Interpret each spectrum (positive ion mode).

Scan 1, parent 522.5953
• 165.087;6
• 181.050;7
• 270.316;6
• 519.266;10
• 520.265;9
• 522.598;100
The ion is C36H76N+. A better scan would help confirm this. RT 538 s.

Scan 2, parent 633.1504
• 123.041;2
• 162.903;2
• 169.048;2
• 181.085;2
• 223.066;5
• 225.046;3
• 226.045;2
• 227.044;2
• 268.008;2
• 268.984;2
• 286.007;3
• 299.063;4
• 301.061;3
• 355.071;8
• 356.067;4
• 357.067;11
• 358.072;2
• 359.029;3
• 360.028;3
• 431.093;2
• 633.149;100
Reads as siloxane background ion. RT 552 s.

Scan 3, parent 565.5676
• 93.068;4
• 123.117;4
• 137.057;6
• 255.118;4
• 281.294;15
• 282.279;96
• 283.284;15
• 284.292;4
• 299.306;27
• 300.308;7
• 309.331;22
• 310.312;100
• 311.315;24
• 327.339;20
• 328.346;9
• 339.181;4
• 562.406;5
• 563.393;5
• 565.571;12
Tentative composition C36H73N2O2+. This spectrum alone may not be enough to confirm it. RT 612 s.

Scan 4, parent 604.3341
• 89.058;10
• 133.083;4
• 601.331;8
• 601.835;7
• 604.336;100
Tentative composition C27H50N5O8S+. A better scan would help confirm this. RT 270 s.

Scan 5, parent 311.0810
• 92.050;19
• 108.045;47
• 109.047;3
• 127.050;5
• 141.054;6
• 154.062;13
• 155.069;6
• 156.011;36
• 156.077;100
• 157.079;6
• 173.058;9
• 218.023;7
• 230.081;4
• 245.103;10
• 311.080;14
Likely Sulfadimethoxine, COc1cc(NS(=O)(=O)c2ccc(N)cc2)nc(OC)n1 (C12H14N4O4S, [M+H]+). Likely class: Benzene and substituted derivatives. RT 263 s.
Structure candidates for C12H14N4O4S [M+H]+, most likely first: Sulfadimethoxine, COc1cc(NS(=O)(=O)c2ccc(N)cc2)nc(OC)n1: 79% | sulphamoprine, COc1cc(OC)nc(NS(=O)(=O)c2ccc(N)cc2)n1: 9% | Sulfadoxine, COc1ncnc(NS(=O)(=O)c2ccc(N)cc2)c1OC: 5% | other: 7%
Assigned peaks: m/z 92.050 C6H6N+ (*c1ccc(N)cc1) | m/z 108.045 C6H6NO+ | m/z 127.050 C5H7N2O2+ | m/z 141.054 C7H9O3+ | m/z 154.062 C6H8N3O2+ (*Nc1cc(OC)nc(OC)n1) | m/z 156.011 C6H6NO2S+ (*S(=O)(=O)c1ccc(N)cc1) | m/z 156.077 C6H10N3O2+ (*Nc1cc(OC)nc(OC)n1) | m/z 218.023 C6H8N3O4S+ (*S(=O)(=O)Nc1cc(OC)nc(OC)n1) | m/z 245.103 C12H13N4O2+ loss of H2O2S | m/z 311.080 C12H15N4O4S+ precursor

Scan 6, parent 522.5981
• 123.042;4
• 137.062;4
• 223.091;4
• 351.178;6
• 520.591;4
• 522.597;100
Tentative composition C36H76N+. RT 557 s.

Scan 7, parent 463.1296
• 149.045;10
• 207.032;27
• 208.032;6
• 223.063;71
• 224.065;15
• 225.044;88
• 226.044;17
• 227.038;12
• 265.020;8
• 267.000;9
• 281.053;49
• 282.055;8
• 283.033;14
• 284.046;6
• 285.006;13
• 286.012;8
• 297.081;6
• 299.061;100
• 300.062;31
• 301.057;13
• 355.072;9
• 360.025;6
Formula: undetermined. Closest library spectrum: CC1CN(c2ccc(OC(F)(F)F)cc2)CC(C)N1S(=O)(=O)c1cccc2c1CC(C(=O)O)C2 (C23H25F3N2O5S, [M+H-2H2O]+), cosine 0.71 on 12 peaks; too weak to name it. RT 482 s.

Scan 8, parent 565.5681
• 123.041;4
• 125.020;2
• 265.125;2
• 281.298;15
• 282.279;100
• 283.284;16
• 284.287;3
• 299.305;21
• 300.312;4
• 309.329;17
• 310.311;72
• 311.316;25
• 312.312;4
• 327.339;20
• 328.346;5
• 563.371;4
Tentative composition C36H73N2O2+. This spectrum alone may not be enough to confirm it. RT 613 s.
Structure candidates for C36H72N2O2 [M+H]+, most likely first: N-[2-(hexadecanoylamino)ethyl]octadecanamide, CCCCCCCCCCCCCCCCCC(=O)NCCNC(=O)CCCCCCCCCCCCCCC: 11% | CCCCCCCCCCCCCCCC(=O)NCCN(CC)C(=O)CCCCCCCCCCCCCCC (in silico): 5% | other: 84%
Assigned peaks: m/z 282.279 C18H36NO+ | m/z 299.305 C18H39N2O+ | m/z 310.311 C20H40NO+

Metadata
Mass spectrometer: maXis
Run type: standard
Material: standard mix
Method: C18 positive ESI maXis
Data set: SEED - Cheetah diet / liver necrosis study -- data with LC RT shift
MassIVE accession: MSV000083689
